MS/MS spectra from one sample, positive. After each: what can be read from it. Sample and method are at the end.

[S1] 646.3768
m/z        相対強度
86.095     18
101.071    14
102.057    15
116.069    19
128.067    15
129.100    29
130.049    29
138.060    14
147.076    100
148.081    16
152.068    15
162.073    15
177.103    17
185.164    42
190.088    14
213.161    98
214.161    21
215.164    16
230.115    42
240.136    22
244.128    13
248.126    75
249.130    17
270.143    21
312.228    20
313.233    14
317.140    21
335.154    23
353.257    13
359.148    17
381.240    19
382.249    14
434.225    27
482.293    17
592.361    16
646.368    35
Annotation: Small ions: 147.076 C5H11N2O3+, 101.071 C4H9N2O+. It comes off at 3.0 min.

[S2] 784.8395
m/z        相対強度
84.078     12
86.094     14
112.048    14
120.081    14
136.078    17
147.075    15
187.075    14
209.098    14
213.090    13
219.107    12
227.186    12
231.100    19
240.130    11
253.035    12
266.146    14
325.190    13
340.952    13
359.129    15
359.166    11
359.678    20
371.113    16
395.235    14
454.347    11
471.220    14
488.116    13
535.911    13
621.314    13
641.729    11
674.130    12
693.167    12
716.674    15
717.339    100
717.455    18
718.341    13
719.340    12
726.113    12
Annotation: Small ions: 147.075 C5H11N2O3+, 120.081 C8H10N+. It comes off at 3.6 min.

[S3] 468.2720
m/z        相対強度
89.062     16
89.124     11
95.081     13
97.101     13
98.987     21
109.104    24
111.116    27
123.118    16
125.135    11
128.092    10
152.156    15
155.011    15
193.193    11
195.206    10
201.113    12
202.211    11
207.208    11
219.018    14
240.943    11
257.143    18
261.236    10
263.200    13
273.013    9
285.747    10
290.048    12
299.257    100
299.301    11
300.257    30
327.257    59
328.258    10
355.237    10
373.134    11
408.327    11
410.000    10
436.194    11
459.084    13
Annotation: A weak lead: PE 16:0, C21H42NO8P, [M+H]+. Confidence 0.57. It comes off at 6.4 min.
Peak assignments: m/z 97.101 C7H13+; m/z 111.116 C8H15+; m/z 123.118 C9H15+; m/z 155.011 C3H8O5P+; m/z 201.113 C10H17O4+; m/z 299.257 C18H35O3+; m/z 355.237 C20H36O3P+

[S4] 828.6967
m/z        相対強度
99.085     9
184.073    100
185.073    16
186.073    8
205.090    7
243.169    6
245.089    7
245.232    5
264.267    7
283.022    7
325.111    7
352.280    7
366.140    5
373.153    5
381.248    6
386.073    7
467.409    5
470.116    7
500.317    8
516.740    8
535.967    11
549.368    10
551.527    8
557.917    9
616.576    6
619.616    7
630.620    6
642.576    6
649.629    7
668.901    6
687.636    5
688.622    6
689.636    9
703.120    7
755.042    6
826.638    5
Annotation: C47H95N3O6P+; most likely C47H91N2O6P as [M+NH4]+. No structure assigned. Likely class: Sphingolipids. Confidence 0.80. It comes off at 7.2 min.
Peak assignments: m/z 184.073 C5H15NO4P+; m/z 243.169 C12H23N2O3+; m/z 245.089 C6H18N2O6P+; m/z 264.267 C18H34N+

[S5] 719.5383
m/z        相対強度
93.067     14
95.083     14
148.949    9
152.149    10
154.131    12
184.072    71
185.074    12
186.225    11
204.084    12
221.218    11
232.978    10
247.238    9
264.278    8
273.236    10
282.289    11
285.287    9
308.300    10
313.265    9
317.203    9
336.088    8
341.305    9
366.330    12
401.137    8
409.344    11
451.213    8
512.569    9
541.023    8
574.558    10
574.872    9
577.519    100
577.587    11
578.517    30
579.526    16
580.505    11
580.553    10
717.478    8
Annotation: Tentative composition C39H77NO8P+. What was isolated is the M+1 isotope of that ion. Confidence 0.63. It comes off at 8.1 min.

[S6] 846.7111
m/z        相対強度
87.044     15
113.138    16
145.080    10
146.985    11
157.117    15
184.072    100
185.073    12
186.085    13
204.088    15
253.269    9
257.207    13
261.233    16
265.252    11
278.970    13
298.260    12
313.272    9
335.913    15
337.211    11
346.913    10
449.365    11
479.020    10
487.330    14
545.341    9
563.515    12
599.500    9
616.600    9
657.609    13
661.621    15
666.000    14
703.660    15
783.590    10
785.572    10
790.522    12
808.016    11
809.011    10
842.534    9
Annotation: A weak lead: PC O-40:2, C48H94NO7P, [M+NH4]+. What was isolated is the M+1 isotope of that ion. Confidence 0.68. It comes off at 8.2 min.

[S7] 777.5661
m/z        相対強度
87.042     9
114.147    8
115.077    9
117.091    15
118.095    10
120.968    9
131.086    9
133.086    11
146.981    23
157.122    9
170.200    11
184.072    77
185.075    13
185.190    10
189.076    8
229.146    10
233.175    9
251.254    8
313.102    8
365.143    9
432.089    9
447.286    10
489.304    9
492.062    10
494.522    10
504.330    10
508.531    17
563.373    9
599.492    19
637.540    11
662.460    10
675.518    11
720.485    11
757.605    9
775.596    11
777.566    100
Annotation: Small ions: 131.086 C10H11+. It comes off at 9.9 min.

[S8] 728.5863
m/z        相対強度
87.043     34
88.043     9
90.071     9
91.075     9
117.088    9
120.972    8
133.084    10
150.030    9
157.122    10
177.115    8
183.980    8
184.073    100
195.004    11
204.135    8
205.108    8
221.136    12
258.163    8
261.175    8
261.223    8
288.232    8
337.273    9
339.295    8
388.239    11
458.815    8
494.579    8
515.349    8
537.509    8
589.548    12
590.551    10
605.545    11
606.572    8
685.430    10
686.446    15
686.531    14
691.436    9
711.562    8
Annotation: Small ions: 91.075 C4H11O2+, 87.043 C4H7O2+. It comes off at 9.9 min.

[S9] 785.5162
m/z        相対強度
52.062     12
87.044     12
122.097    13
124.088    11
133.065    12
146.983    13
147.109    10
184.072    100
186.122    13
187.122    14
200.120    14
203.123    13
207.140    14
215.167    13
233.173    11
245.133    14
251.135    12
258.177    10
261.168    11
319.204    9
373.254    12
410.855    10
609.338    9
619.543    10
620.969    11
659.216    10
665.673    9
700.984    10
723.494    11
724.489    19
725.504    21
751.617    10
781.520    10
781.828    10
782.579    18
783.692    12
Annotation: Small ions: 122.097 C8H12N+, 87.044 C4H7O2+. It comes off at 12.1 min.

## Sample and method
Organism listed for the study: Homo sapiens
Acquired on: maXis
Preparation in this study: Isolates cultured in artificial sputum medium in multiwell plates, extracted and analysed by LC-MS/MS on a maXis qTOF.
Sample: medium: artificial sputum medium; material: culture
Data set: CF Strains ASM Media
Tags: Cystic Fibrosis, isolates, pathogen
